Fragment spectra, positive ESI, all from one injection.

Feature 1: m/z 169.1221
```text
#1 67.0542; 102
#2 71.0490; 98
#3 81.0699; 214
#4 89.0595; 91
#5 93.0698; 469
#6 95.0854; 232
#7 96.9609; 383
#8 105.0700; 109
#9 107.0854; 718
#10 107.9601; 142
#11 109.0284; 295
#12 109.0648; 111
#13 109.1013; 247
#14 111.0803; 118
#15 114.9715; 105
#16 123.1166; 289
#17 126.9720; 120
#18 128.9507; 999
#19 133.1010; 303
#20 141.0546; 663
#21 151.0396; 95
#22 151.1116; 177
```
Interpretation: Likely formula C10H16O2 ([M+H]+, ion C10H17O2+). Retention 3.7 min.
Peaks:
  151.1116 = C10H15O+ loss of H2O
  133.1010 = C10H13+ loss of 2 H2O
  123.1166 = C9H15+ loss of CH2O2
  111.0803 = C7H11O+ loss of C3H6O
  109.1013 = C8H13+ loss of C2H4O2
  109.0648 = C7H9O+ loss of C3H8O
  107.0854 = C8H11+ loss of C2H6O2
  105.0700 = C8H9+ loss of C2H8O2
  95.0854 = C7H11+ loss of C3H6O2
  93.0698 = C7H9+ loss of C3H8O2
  81.0699 = C6H9+ loss of C4H8O2
  71.0490 = C4H7O+ loss of C6H10O
  67.0542 = C5H7+

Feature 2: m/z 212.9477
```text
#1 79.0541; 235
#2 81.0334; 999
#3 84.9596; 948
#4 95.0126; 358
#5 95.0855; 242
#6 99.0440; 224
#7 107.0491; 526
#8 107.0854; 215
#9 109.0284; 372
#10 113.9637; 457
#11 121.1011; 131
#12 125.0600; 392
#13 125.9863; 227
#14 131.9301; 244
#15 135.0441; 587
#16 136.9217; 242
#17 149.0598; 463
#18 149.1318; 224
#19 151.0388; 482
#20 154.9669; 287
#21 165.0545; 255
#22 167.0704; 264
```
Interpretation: Unknown. Retention 3.7 min.

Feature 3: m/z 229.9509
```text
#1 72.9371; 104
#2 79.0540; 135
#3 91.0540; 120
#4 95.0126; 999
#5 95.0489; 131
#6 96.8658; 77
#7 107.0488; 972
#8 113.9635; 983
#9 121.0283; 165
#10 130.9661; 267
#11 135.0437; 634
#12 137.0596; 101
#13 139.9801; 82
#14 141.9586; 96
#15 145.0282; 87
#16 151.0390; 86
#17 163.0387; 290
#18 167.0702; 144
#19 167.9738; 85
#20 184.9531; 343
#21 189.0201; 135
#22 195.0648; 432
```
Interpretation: Reads as iron adduct ion (FeC6H6O6+). Retention 3.7 min.

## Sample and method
Organisms in the study include: Bacteria, Fungi
Mass spectrometer: Q Exactive Plus
Extract: 50% methanol soak
Method: reverse phase LC-MS/MS, Q Exactive Plus
Material: wood shavings extract
Study: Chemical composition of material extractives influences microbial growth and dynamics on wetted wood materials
